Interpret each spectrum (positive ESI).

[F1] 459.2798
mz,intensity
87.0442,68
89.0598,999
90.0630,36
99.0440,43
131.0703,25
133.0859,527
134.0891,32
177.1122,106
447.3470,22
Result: [M+H]+ of C20H42O11, probably decaethylene glycol, OCCOCCOCCOCCOCCOCCOCCOCCOCCOCCO. Class: Organooxygen compounds. Confidence 0.78. tR 2.0 min.
Structure candidates for C20H42O11 [M+H]+, most likely first: decaethylene glycol, OCCOCCOCCOCCOCCOCCOCCOCCOCCOCCO 0.78; other 0.22
Peak formulas, by exact mass: 177.1122 C8H17O4+ (*CCOCCOCCOCCO); 133.0859 C6H13O3+ (*CCOCCOCCO); 99.0440 C5H7O2+; 89.0598 C4H9O2+ (*CCOCCO); 87.0442 C4H7O2+

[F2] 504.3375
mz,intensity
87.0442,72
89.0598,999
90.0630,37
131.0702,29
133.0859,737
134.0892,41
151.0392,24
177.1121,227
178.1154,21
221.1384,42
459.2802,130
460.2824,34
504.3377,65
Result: Tentatively CCOCCOCCOCCOCCOCCOCCOCCOCCOCCOCCO (C22H46O11, [M+NH4]+). Class: Organooxygen compounds. Confidence 0.64. tR 1.9 min.
Structure candidates for C22H46O11 [M+NH4]+, most likely first: CCOCCOCCOCCOCCOCCOCCOCCOCCOCCOCCO 0.64; OCCOCCOCCOCCOCCCCOCCOCCOCCOCCOCCO 0.03; other 0.33
Peak formulas, by exact mass: 504.3377 C22H50NO11+ precursor; 459.2802 C20H43O11+ loss of C2H7N; 221.1384 C10H21O5+; 177.1121 C8H17O4+; 133.0859 C6H13O3+; 89.0598 C4H9O2+; 87.0442 C4H7O2+

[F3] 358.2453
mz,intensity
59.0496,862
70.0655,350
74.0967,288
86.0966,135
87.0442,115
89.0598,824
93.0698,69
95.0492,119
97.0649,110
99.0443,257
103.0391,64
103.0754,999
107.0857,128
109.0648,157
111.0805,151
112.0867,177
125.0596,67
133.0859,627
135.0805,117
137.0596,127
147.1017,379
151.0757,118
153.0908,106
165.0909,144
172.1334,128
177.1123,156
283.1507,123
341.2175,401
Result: Best ion formula, uncertain: C15H36NO8+. Class: Organooxygen compounds. A better scan would help confirm this. Confidence 0.89. tR 1.9 min.
Peak formulas, by exact mass: 341.2175 C15H33O8+ loss of NH3; 177.1123 C8H17O4+ loss of C7H19NO4; 172.1334 C9H18NO2+ loss of C6H18O6; 165.0909 C10H13O2+ loss of C5H23NO6; 153.0908 C9H13O2+; 151.0757 C9H11O2+; 147.1017 C7H15O3+; 137.0596 C8H9O2+; 135.0805 C9H11O+; 133.0859 C6H13O3+; 125.0596 C7H9O2+; 111.0805 C7H11O+; 109.0648 C7H9O+; 107.0857 C8H11+; 103.0754 C5H11O2+; 103.0391 C4H7O3+; 99.0443 C5H7O2+; 97.0649 C6H9O+; 95.0492 C6H7O+; 93.0698 C7H9+; 89.0598 C4H9O2+; 87.0442 C4H7O2+; 59.0496 C3H7O+

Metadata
Source: Homo sapiens
MS platform: Q Exactive
Material: oral cavity swab
Time: day 7
Method: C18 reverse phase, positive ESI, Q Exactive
Extract: ethanol-water (9:1)
